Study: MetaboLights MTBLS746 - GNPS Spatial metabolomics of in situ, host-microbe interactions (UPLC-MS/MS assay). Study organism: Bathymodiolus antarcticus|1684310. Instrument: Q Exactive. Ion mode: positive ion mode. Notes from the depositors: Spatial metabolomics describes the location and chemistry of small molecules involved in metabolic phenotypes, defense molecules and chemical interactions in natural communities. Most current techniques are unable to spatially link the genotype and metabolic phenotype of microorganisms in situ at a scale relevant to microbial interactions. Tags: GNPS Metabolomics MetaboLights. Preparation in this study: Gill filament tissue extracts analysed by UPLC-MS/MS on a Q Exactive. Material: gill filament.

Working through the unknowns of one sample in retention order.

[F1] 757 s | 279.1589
• 57.071	83 C4H9+
• 67.055	71 C5H7+
• 81.070	134 C6H9+
• 95.086	127 C7H11+
• 107.086	35
• 109.101	59 C8H13+
• 121.101	41 C9H13+
• 123.117	41 C9H15+
• 135.117	31
• 137.132	31
• 149.023	1000 C8H5O3+
ID: Ion C16H23O4+, likely [M+H]+ of C16H22O4; structure open. Confidence 0.98.
Possible structures for C16H22O4 [M+H]+ (probability): Dibutyl phthalate, CCCCOC(=O)c1ccccc1C(=O)OCCCC (30%) | Diisobutyl phthalate, CC(C)COC(=O)c1ccccc1C(=O)OCC(C)C (6%) | not listed (64%)

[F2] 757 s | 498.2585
• 81.070	76 C6H9+
• 93.070	90 C7H9+
• 95.086	78 C7H11+
• 104.107	56 C5H14NO+
• 107.086	70 C8H11+
• 120.966	1000
• 121.101	84 C9H13+
• 129.055	70 C6H9O3+
• 131.086	44 C10H11+
• 135.117	53 C10H15+
• 145.998	81 C2H6NNaO3P+
• 164.008	761 C2H8NNaO4P+
• 177.164	138 C13H21+
• 195.003	66 C3H9NaO6P+
• 243.211	140 C18H27+
• 335.258	661 C19H36NaO3+
• 357.240	514
• 455.217	471 C21H37NaO7P+
ID: Ion formula C23H42NNaO7P+; adduct and structure open. Confidence 0.99.

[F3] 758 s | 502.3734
• 57.071	100 C4H9+
• 71.086	305 C5H11+
• 80.948	112
• 85.102	203 C6H13+
• 87.045	71 C4H7O2+
• 89.060	1000
• 96.894	43
• 104.107	64
• 121.065	467 C8H9O+
• 133.086	621
• 147.080	74 C10H11O+
• 165.091	422 C10H13O2+
• 168.078	152 C9H12O3+•
• 177.112	133
• 184.074	35
• 209.117	131 C12H17O3+
• 247.206	283 C17H27O+
• 291.232	331
ID: [M+NH4]+ of C27H48O7; a weak lead is CCCCCCCCCc1ccc(OCCOCCOCCOCCOCCOCCO)cc1 or something close to it. Confidence 0.51.
Possible structures for C27H48O7 [M+NH4]+ (probability): CCCCCCC(C)(C)c1ccc(OCCOCCOCCOCCOCCOCCO)cc1 (21%) | CCCCCCCCCc1ccc(OCCOCCOCCOCCOCCOCCO)cc1 (14%) | not listed (65%)

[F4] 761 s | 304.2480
• 55.055	36
• 67.055	41 C5H7+
• 69.071	293 C5H9+
• 81.070	36
• 91.055	47 C7H7+
• 95.086	46 C7H11+
• 98.060	61
• 111.117	1000 C8H15+
• 113.060	68 C6H9O2+
• 121.101	33
• 199.169	34
ID: [M+NH4]+ of C16H30O4, probably 2,2,4-Trimethyl-1,3-pentadienol diisobutyrate, CC(C)C(=O)OCC(C)(C)C(OC(=O)C(C)C)C(C)C. Likely class: Carboxylic acids and derivatives. Confidence 0.84.
Possible structures for C16H30O4 [M+NH4]+ (probability): 2,2,4-Trimethyl-1,3-pentadienol diisobutyrate, CC(C)C(=O)OCC(C)(C)C(OC(=O)C(C)C)C(C)C (84%) | (3-butanoyloxy-2,2,4-trimethylpentyl) butanoate, CCCC(=O)OCC(C)(C)C(OC(=O)CCC)C(C)C (4%) | not listed (12%)

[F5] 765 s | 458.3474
• 57.071	209 C4H9+
• 71.086	539 C5H11+
• 85.102	327 C6H13+
• 89.060	1000
• 96.922	97
• 121.065	602 C8H9O+
• 133.086	688
• 147.081	113 C10H11O+
• 165.091	585 C10H13O2+
• 177.112	87
• 184.073	36
• 209.117	179 C12H17O3+
• 247.205	229
• 291.231	272
• 315.180	210
ID: [M+NH4]+ of C25H44O6; a weak lead is CCCCCCCCCc1ccc(OCCOCCOCCOCCOCCO)cc1 or something close to it. Confidence 0.51.
Possible structures for C25H44O6 [M+NH4]+ (probability): CCCCCCCCCc1ccc(OCCOCCOCCOCCOCCO)cc1 (17%) | CCCCCCC(C)(C)c1ccc(OCCOCCOCCOCCOCCO)cc1 (13%) | not listed (70%)

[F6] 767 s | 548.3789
• 80.948	56
• 101.060	108 C5H9O2+
• 111.044	212 C6H7O2+
• 129.055	346 C6H9O3+
• 147.065	177 C6H11O4+
• 183.102	84 C10H15O3+
• 184.073	143 C9H12O4+•
• 201.112	691 C10H17O4+
• 273.169	621 C14H25O5+
• 313.237	1000
• 401.216	221
ID: Ion C28H54NO9+, likely [M+NH4]+ of C28H50O9; structure open. Confidence 0.95.

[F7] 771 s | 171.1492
• 55.055	27 C4H7+
• 57.034	19 C3H5O+
• 69.071	46 C5H9+
• 71.050	19
• 72.045	180 C3H6NO+
• 83.086	78 C6H11+
• 89.071	468 C3H9N2O+
• 93.070	19 C7H9+
• 95.086	34 C7H11+
• 97.065	24 C6H9O+
• 97.102	25 C7H13+
• 107.086	38 C8H11+
• 111.081	22 C7H11O+
• 125.096	33 C8H13O+
• 135.117	45
• 153.091	32
• 153.127	55
• 171.149	1000 C9H19N2O+ (precursor)
ID: [M+H]+ of C9H18N2O; a weak lead is 3-Cyclohexyl-1,1-dimethylurea, CN(C)C(=O)NC1CCCCC1 or something close to it. Confidence 0.54.
Possible structures for C9H18N2O [M+H]+ (probability): 3-Cyclohexyl-1,1-dimethylurea, CN(C)C(=O)NC1CCCCC1 (31%) | not listed (69%)

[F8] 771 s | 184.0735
• 60.082	61 C3H10N+
• 86.097	246 C5H12N+
• 96.089	15
• 125.000	129 C2H6O4P+
• 184.073	1000 C5H15NO4P+ (precursor)
ID: Ion formula C5H15NO4P+; adduct and structure open. Confidence 1.00.
Possible structures for C5H14NO4P [M]+ (probability): Phosphocholine, C[N+](C)(C)CCOP(=O)([O-])O (47%) | not listed (53%)

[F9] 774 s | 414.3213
• 57.071	220 C4H9+
• 71.086	533 C5H11+
• 80.948	49
• 85.102	437 C6H13+
• 89.060	966
• 121.065	1000 C8H9O+
• 133.086	507
• 134.023	39
• 147.080	58 C10H11O+
• 165.091	627 C10H13O2+
• 184.074	51
• 209.117	68 C12H17O3+
• 227.128	44 C12H19O4+
• 247.205	59
• 271.154	516 C14H23O5+
• 291.231	63
• 297.249	46
• 356.997	45
ID: [M+NH4]+ of C23H40O5; a weak lead is nonoxynol 4, CCCCCCCCCc1ccc(OCCOCCOCCOCCO)cc1 or something close to it. Confidence 0.51.
Possible structures for C23H40O5 [M+NH4]+ (probability): CCCCCCC(C)(C)c1ccc(OCCOCCOCCOCCO)cc1 (30%) | nonoxynol 4, CCCCCCCCCc1ccc(OCCOCCOCCOCCO)cc1 (15%) | not listed (55%)

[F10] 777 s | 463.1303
• 73.047	151
• 80.948	48
• 91.058	435 C4H11S+
• 112.896	67
• 149.045	65
• 167.055	310 C6H12FO2S+
• 184.073	72
• 196.955	40
• 223.063	691
• 225.043	374
• 233.090	39
• 285.009	165
• 293.854	40
• 299.061	1000 C16H13NO3S+•
• 319.229	38
• 355.069	91 C19H10F3N2O2+
• 359.028	241
• 360.029	600
ID: Ion formula probably C23H22F3N2O3S+. Confidence 0.90.

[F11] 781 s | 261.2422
• 57.071	685 C4H9+
• 71.086	581 C5H11+
• 80.948	113
• 82.945	194
• 85.102	439 C6H13+
• 89.060	1000
• 95.086	36
• 107.071	496 C4H11O3+
• 133.101	32
• 173.132	35
• 243.210	259
ID: Likely 2-(2-undecoxyethoxy)ethanol, CCCCCCCCCCCOCCOCCO or a close isomer (C15H32O3, [M+H]+). Confidence 0.72.
Possible structures for C15H32O3 [M+H]+ (probability): 2-(2-undecoxyethoxy)ethanol, CCCCCCCCCCCOCCOCCO (72%) | not listed (28%)

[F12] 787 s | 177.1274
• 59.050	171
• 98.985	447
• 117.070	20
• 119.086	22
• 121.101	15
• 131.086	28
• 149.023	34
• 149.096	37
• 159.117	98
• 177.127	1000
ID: Ion formula C12H17O+; adduct and structure open.

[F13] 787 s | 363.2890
• 55.055	160 C4H7+
• 57.034	254 C3H5O+
• 57.071	132 C4H9+
• 67.055	825 C5H7+
• 69.071	379 C5H9+
• 79.055	278 C6H7+
• 81.070	1000 C6H9+
• 83.086	280 C6H11+
• 91.055	186 C7H7+
• 93.070	693 C7H9+
• 95.086	896 C7H11+
• 97.102	129 C7H13+
• 105.070	138 C8H9+
• 107.086	421 C8H11+
• 109.101	397 C8H13+
• 121.101	394 C9H13+
• 135.117	246 C10H15+
• 363.289	524 C23H39O3+ (precursor)
ID: Ion C23H39O3+, likely [M+H-H2O]+ of C23H40O4; structure open. Confidence 0.75.

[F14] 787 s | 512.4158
• 57.071	216 C4H9+
• 71.086	250 C5H11+
• 73.065	61 C4H9O+
• 85.102	172 C6H13+
• 89.060	1000 C4H9O2+
• 99.117	36
• 117.091	52 C6H13O2+
• 133.086	387 C6H13O3+
• 177.112	81 C8H17O4+
ID: [M+NH4]+ of C26H54O8; a weak lead is Dodecylheptaglycol, CCCCCCCCCCCCOCCOCCOCCOCCOCCOCCOCCO or something close to it. Confidence 0.52.
Possible structures for C26H54O8 [M+NH4]+ (probability): Dodecylheptaglycol, CCCCCCCCCCCCOCCOCCOCCOCCOCCOCCOCCO (33%) | not listed (67%)

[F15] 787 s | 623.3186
• 57.034	83 C3H5O+
• 67.055	216 C5H7+
• 69.070	102 C5H9+
• 81.070	329 C6H9+
• 93.070	169 C7H9+
• 95.086	347 C7H11+
• 98.985	115 H4O4P+
• 107.086	101 C8H11+
• 109.101	178 C8H13+
• 121.102	194 C9H13+
• 131.086	72 C10H11+
• 135.117	133 C10H15+
• 145.101	80 C11H13+
• 155.010	71 C3H8O5P+
• 261.037	138
• 271.242	150 C20H31+
• 289.253	111 C20H33O+
• 363.289	1000
ID: Ion formula C29H52O12P+; adduct and structure open. Likely class: Glycerophospholipids. Confidence 0.99.

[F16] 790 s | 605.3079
• 67.055	91 C5H7+
• 81.070	101 C6H9+
• 93.071	65 C7H9+
• 95.086	147 C7H11+
• 98.985	201 H4O4P+
• 107.086	89 C8H11+
• 109.102	43 C8H13+
• 121.101	93 C9H13+
• 131.086	52 C10H11+
• 135.117	110 C10H15+
• 145.101	48 C11H13+
• 149.133	41 C11H17+
• 155.010	1000 C3H8O5P+
• 187.148	84 C14H19+
• 271.241	266
• 289.252	422
• 363.289	214
• 371.162	113 C18H28O6P+
ID: Ion formula probably C29H50O11P+. Confidence 0.71.

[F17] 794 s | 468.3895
• 57.071	219 C4H9+
• 71.086	222 C5H11+
• 73.065	61 C4H9O+
• 85.102	171 C6H13+
• 89.060	1000
• 99.117	37
• 104.107	150
• 133.086	476
• 177.112	93
• 184.073	43
ID: [M+NH4]+ of C24H50O7; a weak lead is Hexaethylene glycol monododecyl ether, CCCCCCCCCCCCOCCOCCOCCOCCOCCOCCO or something close to it. Likely class: Organooxygen compounds. Confidence 0.53.
Possible structures for C24H50O7 [M+NH4]+ (probability): Hexaethylene glycol monododecyl ether, CCCCCCCCCCCCOCCOCCOCCOCCOCCOCCO (34%) | not listed (66%)

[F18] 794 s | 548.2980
• 57.034	52 C3H5O+
• 67.055	222 C5H7+
• 69.071	127 C5H9+
• 79.055	46 C6H7+
• 80.948	224
• 81.070	273 C6H9+
• 83.086	112 C6H11+
• 86.097	49 C5H12N+
• 88.040	54 C3H6NO2+
• 93.070	136 C7H9+
• 95.086	270 C7H11+
• 104.107	206 C5H14NO+
• 107.086	116 C8H11+
• 109.102	67 C8H13+
• 121.101	116 C9H13+
• 135.117	58 C10H15+
• 184.073	294 C5H15NO4P+
• 363.289	1000
ID: Ion formula C26H47NO9P+; adduct and structure open. Confidence 0.96.

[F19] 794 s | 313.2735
• 57.071	927 C4H9+
• 67.055	258 C5H7+
• 69.071	427 C5H9+
• 71.086	1000 C5H11+
• 80.948	381
• 81.070	623 C6H9+
• 83.086	681 C6H11+
• 85.102	663 C6H13+
• 91.055	402 C7H7+
• 95.086	939 C7H11+
• 97.102	690 C7H13+
• 109.102	558 C8H13+
• 111.117	290 C8H15+
• 123.117	355 C9H15+
• 141.127	457 C9H17O+
• 155.143	397 C10H19O+
• 245.226	282
• 313.274	755 C19H37O3+ (precursor)
ID: Probably MG 16:0, C19H38O4, as [M+H-H2O]+. Confidence 0.87.

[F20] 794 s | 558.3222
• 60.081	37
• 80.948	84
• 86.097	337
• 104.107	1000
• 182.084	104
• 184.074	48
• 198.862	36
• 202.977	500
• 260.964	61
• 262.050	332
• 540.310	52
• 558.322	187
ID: Low-mass fragments fit 104.107 C5H14NO+, 86.097 C5H12N+.

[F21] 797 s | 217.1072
• 55.055	38
• 57.071	298 C4H9+
• 71.086	351 C5H11+
• 83.050	79 C5H7O+
• 83.086	40 C6H11+
• 85.065	42 C5H9O+
• 87.044	35
• 89.042	49
• 89.060	161 C4H9O2+
• 101.060	103 C5H9O2+
• 105.037	87
• 111.044	522 C6H7O2+
• 129.055	177 C6H9O3+
• 133.101	41
• 155.070	1000 C8H11O3+
• 173.081	969 C8H13O4+
• 199.096	94 C10H15O4+
• 217.107	714 C10H17O5+ (precursor)
ID: [M+H]+ of C10H16O5; a weak lead is Lactone G (AA-DEG), O=C1CCCCC(=O)OCCOCCO1 or something close to it. Confidence 0.60.
Possible structures for C10H16O5 [M+H]+ (probability): Lactone G (AA-DEG), O=C1CCCCC(=O)OCCOCCO1 (30%) | not listed (70%)

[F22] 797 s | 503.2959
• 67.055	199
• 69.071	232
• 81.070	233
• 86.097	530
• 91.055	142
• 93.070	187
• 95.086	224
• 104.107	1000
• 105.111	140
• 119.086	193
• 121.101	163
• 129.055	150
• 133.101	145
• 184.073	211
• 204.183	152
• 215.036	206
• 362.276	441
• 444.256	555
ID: Low-mass fragments fit 133.101 C10H13+, 129.055 C6H9O3+, 121.101 C9H13+, 119.086 C9H11+, 104.107 C5H14NO+, 95.086 C7H11+, 93.070 C7H9+, 91.055 C7H7+, 86.097 C5H12N+, 81.070 C6H9+, 69.071 C5H9+.

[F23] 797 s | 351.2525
• 81.070	232 C6H9+
• 95.086	211 C7H11+
• 119.086	260 C9H11+
• 121.101	277 C9H13+
• 133.101	225 C10H13+
• 135.117	175 C10H15+
• 147.117	282 C11H15+
• 149.132	211 C11H17+
• 161.132	383 C12H17+
• 171.117	188 C13H15+
• 175.148	683 C13H19+
• 185.132	220 C14H17+
• 217.195	324 C16H25+
• 231.211	250 C17H27+
• 241.195	714 C18H25+
• 259.205	1000
• 277.216	236
• 351.253	178 C21H35O4+ (precursor)
ID: Ion formula C21H35O4+; adduct and structure open. Confidence 1.00.

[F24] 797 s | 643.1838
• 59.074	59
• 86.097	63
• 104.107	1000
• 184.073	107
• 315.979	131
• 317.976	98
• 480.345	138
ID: Low-mass fragments fit 104.107 C5H14NO+, 86.097 C5H12N+.

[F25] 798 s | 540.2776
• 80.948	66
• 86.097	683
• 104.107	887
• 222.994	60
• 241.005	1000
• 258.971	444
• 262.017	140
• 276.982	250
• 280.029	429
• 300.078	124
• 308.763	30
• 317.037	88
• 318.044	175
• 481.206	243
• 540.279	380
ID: Neutral losses: C3H9N to 481.206. Low-mass fragments fit 104.107 C5H14NO+, 86.097 C5H12N+.
